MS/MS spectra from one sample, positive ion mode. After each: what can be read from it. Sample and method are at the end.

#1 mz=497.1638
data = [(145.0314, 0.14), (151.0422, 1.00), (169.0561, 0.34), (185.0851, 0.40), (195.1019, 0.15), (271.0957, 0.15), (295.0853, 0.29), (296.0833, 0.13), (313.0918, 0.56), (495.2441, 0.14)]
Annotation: Ion formula C23H29O12+; adduct and structure open. A better scan would help confirm this. tR 201 s.

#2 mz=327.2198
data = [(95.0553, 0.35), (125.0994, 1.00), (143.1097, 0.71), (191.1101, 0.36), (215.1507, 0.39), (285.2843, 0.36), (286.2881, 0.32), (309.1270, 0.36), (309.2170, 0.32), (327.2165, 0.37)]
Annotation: Unknown. tR 203 s.

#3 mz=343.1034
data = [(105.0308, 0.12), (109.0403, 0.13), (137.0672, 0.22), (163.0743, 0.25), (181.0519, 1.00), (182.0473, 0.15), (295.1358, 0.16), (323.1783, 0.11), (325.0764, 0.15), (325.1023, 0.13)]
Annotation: Ion formula C15H19O9+; adduct and structure open. A better scan would help confirm this. Much of the strong signal is not assigned to this ion. tR 195 s.

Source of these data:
Sample origin: Homo sapiens
Mass spectrometer: maXis
Study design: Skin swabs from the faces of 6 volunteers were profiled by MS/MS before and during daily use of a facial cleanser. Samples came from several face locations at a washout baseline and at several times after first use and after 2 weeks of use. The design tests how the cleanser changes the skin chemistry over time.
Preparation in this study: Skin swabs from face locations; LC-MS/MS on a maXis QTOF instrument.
Material: facial skin swab
Treatment: Colgate facial cleanser
Time: day 1, 4 hours after first use
Data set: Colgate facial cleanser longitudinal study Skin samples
Keywords: Facial cleanser, skin, temporal
Repository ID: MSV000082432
